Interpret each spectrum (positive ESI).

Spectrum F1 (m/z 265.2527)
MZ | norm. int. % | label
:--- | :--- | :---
265.253 | 100 | C18H33O+ precursor
248.243 | 9 | 
247.242 | 35 | C18H31+ loss of H2O
191.179 | 5 | C14H23+ loss of C4H10O
179.178 | 3 | C13H23+ loss of C5H10O
163.148 | 10 | C12H19+ loss of C6H14O
149.135 | 2 | 
139.112 | 3 | C9H15O+ loss of C9H18
137.131 | 7 | 
135.115 | 15 | 
125.132 | 8 | C9H17+ loss of C9H16O
125.093 | 5 | 
123.117 | 11 | C9H15+ loss of C9H18O
121.100 | 12 | C9H13+ loss of C9H20O
111.117 | 4 | C8H15+ loss of C10H18O
109.100 | 8 | C8H13+ loss of C10H20O
107.086 | 6 | C8H11+ loss of C10H22O
97.102 | 10 | C7H13+ loss of C11H20O
95.086 | 10 | C7H11+ loss of C11H22O
85.101 | 3 | C6H13+ loss of C12H20O
83.085 | 11 | C6H11+ loss of C12H22O
81.070 | 8 | C6H9+ loss of C12H24O
Result: Ion formula C18H33O+; adduct and structure open. Elutes at 6.6 min.

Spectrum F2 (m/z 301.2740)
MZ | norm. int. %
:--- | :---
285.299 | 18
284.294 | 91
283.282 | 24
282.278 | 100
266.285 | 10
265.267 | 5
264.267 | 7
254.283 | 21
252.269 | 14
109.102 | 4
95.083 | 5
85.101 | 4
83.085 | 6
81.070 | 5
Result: Best ion formula, uncertain: C18H37O3+. Much of the strong signal is not assigned to this ion. Elutes at 6.6 min.

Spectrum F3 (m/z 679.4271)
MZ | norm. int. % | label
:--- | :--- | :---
677.445 | 68 | 
388.313 | 13 | 
387.311 | 81 | C22H43O5+
369.302 | 18 | 
294.128 | 14 | 
293.123 | 100 | C12H21O8+
275.112 | 20 | C12H19O7+
257.102 | 19 | C12H17O6+
239.091 | 21 | C12H15O5+
217.180 | 29 | C12H25O3+
199.169 | 60 | C12H23O2+
189.149 | 34 | C10H21O3+
181.158 | 49 | C12H21O+
171.138 | 70 | C10H19O2+
163.149 | 24 | C12H19+
153.128 | 50 | C10H17O+
153.055 | 11 | C8H9O3+
147.066 | 24 | C6H11O4+
135.117 | 13 | C10H15+
129.054 | 25 | C6H9O3+
111.043 | 14 | C6H7O2+
85.028 | 21 | C4H5O2+
Result: Tentatively CCCCCCCCCC(CC(=O)OC(CCCCCCC)CC(=O)O)OC1OC(C)C(O)C(O)C1OC1OC(C)C(O)C(O)C1O or a related isomer (C34H62O13, [M+H]+). Class: Fatty Acyls. Elutes at 6.6 min.
Structure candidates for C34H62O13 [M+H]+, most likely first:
- 0.18 CCCCCCCCCC(CC(=O)OC(CCCCCCC)CC(=O)O)OC1OC(C)C(O)C(O)C1OC1OC(C)C(O)C(O)C1O
- 0.14 CCCCCCCCCC(CC(=O)O)OC(=O)CC(CCCCCCC)OC1OC(C)C(O)C(O)C1OC1OC(C)C(O)C(O)C1O
- 0.68 other

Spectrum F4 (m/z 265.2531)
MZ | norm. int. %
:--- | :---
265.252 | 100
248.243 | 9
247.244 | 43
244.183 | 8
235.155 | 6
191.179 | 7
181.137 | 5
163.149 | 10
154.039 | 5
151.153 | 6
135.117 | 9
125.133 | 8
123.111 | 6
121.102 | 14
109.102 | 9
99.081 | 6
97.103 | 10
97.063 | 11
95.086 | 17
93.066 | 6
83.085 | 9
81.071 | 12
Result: Ion formula C18H33O+; adduct and structure open. Elutes at 6.6 min.

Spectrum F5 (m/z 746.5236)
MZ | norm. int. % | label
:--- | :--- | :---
746.525 | 100 | C36H76NO14+ precursor
744.505 | 2 | 
744.457 | 2 | 
743.514 | 2 | 
743.453 | 4 | 
730.508 | 3 | 
729.503 | 5 | 
694.485 | 2 | 
693.480 | 11 | C36H69O12+ loss of 2 H2O + NH3
355.267 | 2 | 
257.246 | 2 | 
235.117 | 3 | C10H19O6+
191.097 | 2 | 
177.112 | 4 | 
166.088 | 2 | 
147.066 | 3 | 
133.086 | 5 | 
117.089 | 2 | 
103.039 | 15 | C4H7O3+
89.060 | 3 | C4H9O2+
87.044 | 3 | C4H7O2+
85.101 | 2 | C6H13+
Result: Tentatively CCCCCCCCCCCCOCCOCCOCCOCCOCCOCCOCCOCCOCCOCCOCCOCC(=O)O or a related isomer (C36H72O14, [M+NH4]+). Elutes at 6.6 min.
Structure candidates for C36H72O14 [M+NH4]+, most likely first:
- 0.67 CCCCCCCCCCCCOCCOCCOCCOCCOCCOCCOCCOCCOCCOCCOCCOCC(=O)O
- 0.33 other

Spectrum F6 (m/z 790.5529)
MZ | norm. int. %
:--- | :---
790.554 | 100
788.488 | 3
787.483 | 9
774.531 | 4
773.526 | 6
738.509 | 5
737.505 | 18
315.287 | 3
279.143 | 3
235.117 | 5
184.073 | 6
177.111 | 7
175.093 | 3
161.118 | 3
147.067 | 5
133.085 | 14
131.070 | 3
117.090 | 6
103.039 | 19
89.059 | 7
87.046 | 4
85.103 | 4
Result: Precursor loses NH3 to 773.526. By mass alone: 131.070 C6H11O3+, 103.039 C4H7O3+, 89.059 C4H9O2+. Commonly read as 89.059 (polyethylene glycol unit), though other structures fit. No formula scored well. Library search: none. Elutes at 6.6 min.

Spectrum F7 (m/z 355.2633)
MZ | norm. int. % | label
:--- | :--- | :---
355.263 | 100 | C24H35O2+ precursor
337.250 | 25 | 
319.243 | 11 | C24H31+ loss of 2 H2O
310.260 | 7 | 
309.258 | 49 | C23H33+ loss of CH2O2
261.185 | 10 | C17H25O2+ loss of C7H10
216.184 | 5 | 
215.180 | 30 | C16H23+ loss of C8H12O2
213.164 | 7 | C16H21+ loss of C8H14O2
201.164 | 12 | C15H21+ loss of C9H14O2
199.147 | 6 | C15H19+ loss of C9H16O2
187.148 | 7 | C14H19+ loss of C10H16O2
161.131 | 9 | 
159.115 | 7 | 
149.131 | 7 | 
147.117 | 13 | C11H15+
145.101 | 9 | C11H13+
133.102 | 9 | 
121.102 | 10 | C9H13+
119.085 | 14 | C9H11+
109.100 | 8 | C8H13+
107.084 | 8 | 
Result: C24H35O2+; most likely C24H38O4 as [M+H-2H2O]+. No structure assigned. Elutes at 6.7 min.
Structure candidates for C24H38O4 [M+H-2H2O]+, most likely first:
- 0.25 12-Ketolithocholic acid, CC(CCC(=O)O)C1CCC2C3CCC4CC(O)CCC4(C)C3CC(=O)C12C
- 0.75 other

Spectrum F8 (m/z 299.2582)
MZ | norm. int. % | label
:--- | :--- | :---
299.258 | 100 | C18H35O3+ precursor
284.292 | 6 | 
282.251 | 4 | 
281.248 | 24 | C18H33O2+ loss of H2O
264.242 | 4 | 
263.238 | 21 | 
254.256 | 6 | 
253.252 | 22 | C17H33O+ loss of CH2O2
245.226 | 18 | C18H29+ loss of 3 H2O
193.158 | 4 | 
181.160 | 5 | 
179.144 | 4 | 
141.128 | 38 | C9H17O+ loss of C9H18O2
125.132 | 7 | C9H17+ loss of C9H18O3
123.117 | 13 | C9H15+ loss of C9H20O3
111.116 | 8 | C8H15+ loss of C10H20O3
109.101 | 4 | C8H13+ loss of C10H22O3
107.084 | 5 | 
97.100 | 15 | C7H13+
95.085 | 5 | C7H11+
83.085 | 10 | C6H11+
81.070 | 13 | C6H9+
Result: C18H35O3+; most likely C18H34O3 as [M+H]+. No structure assigned. Elutes at 6.7 min.
Structure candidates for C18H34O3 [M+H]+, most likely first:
- 0.26 10-Oxooctadecanoic acid, CCCCCCCCC(=O)CCCCCCCCC(=O)O
- 0.05 FA 18:1+1O, CCCCCCCCC1OC1CCCCCCCC(=O)O
- 0.69 other

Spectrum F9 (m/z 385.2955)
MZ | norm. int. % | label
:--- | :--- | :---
385.294 | 43 | C22H41O5+ precursor
383.321 | 5 | 
197.155 | 19 | 
189.148 | 12 | C10H21O3+ loss of C12H20O2
180.145 | 8 | 
179.143 | 54 | C12H19O+
172.141 | 8 | 
171.138 | 97 | C10H19O2+
162.140 | 5 | 
161.133 | 37 | C12H17+
155.144 | 7 | C10H19O+
154.131 | 5 | 
153.127 | 100 | C10H17O+
138.137 | 9 | 
137.132 | 61 | C10H17+
135.118 | 35 | C10H15+
111.116 | 5 | C8H15+
109.101 | 7 | C8H13+
97.101 | 4 | C7H13+
95.085 | 11 | C7H11+
81.070 | 19 | C6H9+
Result: Best ion formula, uncertain: C22H41O5+. Elutes at 6.7 min.

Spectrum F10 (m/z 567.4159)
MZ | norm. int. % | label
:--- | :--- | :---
567.418 | 100 | C35H55N2O4+ precursor
565.355 | 5 | 
565.294 | 8 | 
550.411 | 8 | C35H54N2O3+•
549.406 | 12 | C35H53N2O3+ loss of H2O
445.350 | 7 | 
444.348 | 30 | C28H46NO3+ loss of C7H9NO
443.334 | 6 | 
442.334 | 23 | 
431.344 | 4 | 
430.331 | 11 | C27H44NO3+ loss of C8H11NO
427.341 | 4 | 
426.331 | 3 | 
425.326 | 13 | 
424.321 | 43 | C28H42NO2+ loss of C7H13NO2
412.326 | 4 | 
193.133 | 10 | C11H17N2O+
177.115 | 5 | 
165.090 | 5 | C10H13O2+
138.091 | 8 | C8H12NO+
133.086 | 7 | 
89.060 | 5 | 
Result: C35H55N2O4+; most likely C35H54N2O4 as [M+H]+. No structure assigned. Class: Steroids and steroid derivatives. Elutes at 6.8 min.
Structure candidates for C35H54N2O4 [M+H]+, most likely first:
- 0.13 COc1ccccc1N1CCN(C(=O)CCC(C)C2CCC3C4CCC5CC(O)CCC5(C)C4CC(O)C23C)CC1
- 0.08 COc1ccccc1N1CCN(C(=O)CCC(C)C2CCC3C4C(O)CC5CC(O)CCC5(C)C4CCC23C)CC1 (in silico)
- 0.06 COc1ccc(N2CCN(C(=O)CCC(C)C3CCC4C5C(O)CC6CC(O)CCC6(C)C5CCC34C)CC2)cc1
- 0.73 other

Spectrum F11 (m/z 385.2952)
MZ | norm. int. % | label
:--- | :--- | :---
383.286 | 10 | 
366.299 | 9 | 
327.336 | 11 | 
310.282 | 16 | 
197.154 | 20 | C12H21O2+ loss of C10H20O3
189.146 | 10 | 
179.142 | 93 | C12H19O+
171.138 | 100 | C10H19O2+
162.137 | 15 | 
161.131 | 47 | 
155.140 | 11 | 
153.127 | 98 | C10H17O+
137.132 | 92 | C10H17+
135.117 | 42 | C10H15+
121.100 | 10 | C9H13+
119.087 | 11 | 
111.074 | 11 | 
105.069 | 9 | 
97.065 | 9 | C6H9O+
95.083 | 19 | 
81.069 | 19 | C6H9+
79.054 | 10 | C6H7+
Result: Best ion formula, uncertain: C22H41O5+. Elutes at 6.8 min.

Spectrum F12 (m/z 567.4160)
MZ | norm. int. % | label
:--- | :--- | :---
567.416 | 100 | C35H55N2O4+ precursor
565.372 | 8 | 
565.292 | 2 | 
553.432 | 2 | 
550.412 | 4 | C35H54N2O3+•
549.406 | 10 | C35H53N2O3+ loss of H2O
445.356 | 7 | C31H45N2+ loss of C4H10O4
444.347 | 22 | C28H46NO3+ loss of C7H9NO
443.334 | 3 | 
442.331 | 14 | C28H44NO3+ loss of C7H11NO
431.335 | 3 | 
430.333 | 7 | 
426.336 | 2 | C28H44NO2+ loss of C7H11NO2
425.323 | 7 | 
424.320 | 32 | C28H42NO2+ loss of C7H13NO2
193.134 | 6 | 
177.116 | 4 | 
165.092 | 2 | C10H13O2+
133.086 | 4 | 
124.078 | 3 | 
103.039 | 2 | C4H7O3+
89.060 | 4 | 
Result: C35H55N2O4+; most likely C35H54N2O4 as [M+H]+. No structure assigned. Class: Steroids and steroid derivatives. Elutes at 6.8 min.
Structure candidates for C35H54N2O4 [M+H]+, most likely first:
- 0.13 COc1ccccc1N1CCN(C(=O)CCC(C)C2CCC3C4CCC5CC(O)CCC5(C)C4CC(O)C23C)CC1
- 0.08 COc1ccccc1N1CCN(C(=O)CCC(C)C2CCC3C4C(O)CC5CC(O)CCC5(C)C4CCC23C)CC1 (in silico)
- 0.06 COc1ccc(N2CCN(C(=O)CCC(C)C3CCC4C5C(O)CC6CC(O)CCC6(C)C5CCC34C)CC2)cc1
- 0.73 other

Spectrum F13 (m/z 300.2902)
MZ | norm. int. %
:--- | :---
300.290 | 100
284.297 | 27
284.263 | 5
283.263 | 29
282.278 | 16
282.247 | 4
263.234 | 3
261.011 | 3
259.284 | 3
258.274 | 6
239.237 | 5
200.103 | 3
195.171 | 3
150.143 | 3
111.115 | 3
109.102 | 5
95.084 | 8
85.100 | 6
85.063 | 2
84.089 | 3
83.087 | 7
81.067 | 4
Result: Likely Palmitoylethanolamide, CCCCCCCCCCCCCCCC(=O)NCCO or a close isomer (C18H37NO2, [M+H]+). Elutes at 6.8 min.

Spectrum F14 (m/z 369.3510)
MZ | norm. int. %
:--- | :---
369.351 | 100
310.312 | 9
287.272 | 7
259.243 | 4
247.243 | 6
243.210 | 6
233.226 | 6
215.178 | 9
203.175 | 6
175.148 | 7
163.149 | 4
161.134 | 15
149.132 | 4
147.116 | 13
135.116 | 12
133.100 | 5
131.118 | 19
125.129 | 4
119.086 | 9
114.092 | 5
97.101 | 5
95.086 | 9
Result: Ion formula C27H45+; adduct and structure open. Elutes at 6.9 min.

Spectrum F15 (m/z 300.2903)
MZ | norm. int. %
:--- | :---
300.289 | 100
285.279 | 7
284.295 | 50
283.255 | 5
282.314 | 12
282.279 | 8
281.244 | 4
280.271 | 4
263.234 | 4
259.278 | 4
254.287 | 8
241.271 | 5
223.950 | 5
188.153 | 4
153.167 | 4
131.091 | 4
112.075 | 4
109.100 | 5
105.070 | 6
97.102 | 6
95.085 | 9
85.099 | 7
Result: C18H38NO2+; most likely C18H37NO2 as [M+H]+. No structure assigned. Elutes at 6.9 min.

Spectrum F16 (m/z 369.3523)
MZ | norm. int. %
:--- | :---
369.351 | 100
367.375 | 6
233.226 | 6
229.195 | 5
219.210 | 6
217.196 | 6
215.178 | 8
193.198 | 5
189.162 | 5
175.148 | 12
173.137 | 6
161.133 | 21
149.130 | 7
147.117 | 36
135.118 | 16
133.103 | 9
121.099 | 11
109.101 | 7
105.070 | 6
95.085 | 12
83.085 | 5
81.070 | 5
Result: Ion formula C27H45+; adduct and structure open. Elutes at 6.9 min.

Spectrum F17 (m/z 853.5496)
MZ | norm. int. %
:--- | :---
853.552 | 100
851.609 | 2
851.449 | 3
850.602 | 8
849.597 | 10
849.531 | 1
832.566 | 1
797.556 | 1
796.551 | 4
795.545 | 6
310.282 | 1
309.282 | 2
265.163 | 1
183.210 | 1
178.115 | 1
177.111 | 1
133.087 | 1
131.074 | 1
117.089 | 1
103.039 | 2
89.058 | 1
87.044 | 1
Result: By mass alone: 103.039 C4H7O3+, 87.044 C4H7O2+. No formula scored well. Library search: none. Elutes at 6.9 min.

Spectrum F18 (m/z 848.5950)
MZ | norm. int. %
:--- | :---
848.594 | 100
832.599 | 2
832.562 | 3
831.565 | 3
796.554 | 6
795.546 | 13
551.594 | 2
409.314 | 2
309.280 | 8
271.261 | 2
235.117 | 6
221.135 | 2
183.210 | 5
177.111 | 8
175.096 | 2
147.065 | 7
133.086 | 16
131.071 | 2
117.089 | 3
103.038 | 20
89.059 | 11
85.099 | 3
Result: Precursor loses NH3 to 831.565. By mass alone: 89.059 C4H9O2+. Commonly read as 89.059 (polyethylene glycol unit), though other structures fit. No formula scored well. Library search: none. Elutes at 6.9 min.

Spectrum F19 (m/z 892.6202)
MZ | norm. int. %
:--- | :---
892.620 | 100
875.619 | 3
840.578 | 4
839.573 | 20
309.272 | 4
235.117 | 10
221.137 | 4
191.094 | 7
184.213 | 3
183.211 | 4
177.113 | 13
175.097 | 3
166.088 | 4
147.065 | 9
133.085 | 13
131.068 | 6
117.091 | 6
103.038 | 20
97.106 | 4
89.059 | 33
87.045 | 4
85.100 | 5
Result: By mass alone: 117.091 C6H13O2+, 89.059 C4H9O2+. Commonly read as 89.059 (polyethylene glycol unit), though other structures fit. No formula scored well. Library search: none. Elutes at 6.9 min.

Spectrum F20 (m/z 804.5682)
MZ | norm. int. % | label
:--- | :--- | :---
804.568 | 100 | C39H82NO15+ precursor
787.545 | 5 | 
752.529 | 5 | 
751.519 | 25 | C39H75O13+ loss of 2 H2O + NH3
309.274 | 2 | 
271.262 | 2 | C17H35O2+
227.235 | 2 | 
207.124 | 3 | 
191.089 | 3 | 
183.209 | 4 | 
177.113 | 8 | 
175.093 | 2 | 
147.065 | 4 | C6H11O4+
133.086 | 15 | 
131.071 | 3 | C6H11O3+
119.071 | 2 | C5H11O3+
117.091 | 4 | C6H13O2+
103.038 | 19 | C4H7O3+
89.059 | 11 | C4H9O2+
87.043 | 2 | C4H7O2+
86.104 | 3 | 
85.101 | 7 | C6H13+
Result: Likely CCCCCCCCCCCCCOCCOCCOCCOCCOCCOCCOCCOCCOCCOCCOCCOCCOCC(=O)O or a close isomer (C39H78O15, [M+NH4]+). Elutes at 6.9 min.
Structure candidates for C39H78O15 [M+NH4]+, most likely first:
- 0.70 CCCCCCCCCCCCCOCCOCCOCCOCCOCCOCCOCCOCCOCCOCCOCCOCCOCC(=O)O
- 0.30 other

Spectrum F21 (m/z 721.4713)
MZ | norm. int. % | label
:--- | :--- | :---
721.471 | 100 | C35H70NaO13+ precursor
719.526 | 1 | 
718.519 | 3 | 
717.521 | 2 | 
664.469 | 5 | 
663.465 | 13 | 
283.260 | 1 | 
221.139 | 1 | 
199.131 | 1 | C9H20NaO3+
177.110 | 1 | 
133.087 | 1 | 
103.041 | 1 | 
89.058 | 2 | 
87.045 | 1 | C4H7O2+
Result: Likely CCCCCCCCCCCCCOCCOCCOCCOCCOCCOCCOCCOCCOCCOCCOCC(=O)O or a close isomer (C35H70O13, [M+Na]+). Elutes at 6.9 min.
Structure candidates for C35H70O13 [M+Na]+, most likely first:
- 0.70 CCCCCCCCCCCCCOCCOCCOCCOCCOCCOCCOCCOCCOCCOCCOCC(=O)O
- 0.30 other

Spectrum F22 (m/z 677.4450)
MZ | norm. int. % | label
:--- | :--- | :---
677.445 | 100 | C33H66NaO12+ precursor
675.499 | 1 | 
674.496 | 2 | 
621.442 | 1 | 
620.442 | 3 | 
619.440 | 10 | 
309.194 | 1 | 
283.263 | 1 | C18H35O2+
177.113 | 1 | 
146.094 | 1 | 
133.087 | 1 | 
89.059 | 1 | C4H9O2+
Result: Tentatively CCCCCCCCCCCCCOCCOCCOCCOCCOCCOCCOCCOCCOCCOCC(=O)O or a related isomer (C33H66O12, [M+Na]+). This ion alone may not settle the call. Elutes at 6.9 min.

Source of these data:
Organism: Homo sapiens
Instrument: maXis impact HD
Study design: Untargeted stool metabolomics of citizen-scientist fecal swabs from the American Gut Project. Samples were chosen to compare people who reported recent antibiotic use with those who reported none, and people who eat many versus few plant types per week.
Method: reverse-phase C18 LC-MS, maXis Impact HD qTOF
Extract: 90% ethanol-water
Material: stool (fecal swab)
Title: American Gut Phase 1 - Metabolomics
Keywords: human, stool, fecal, metabolome
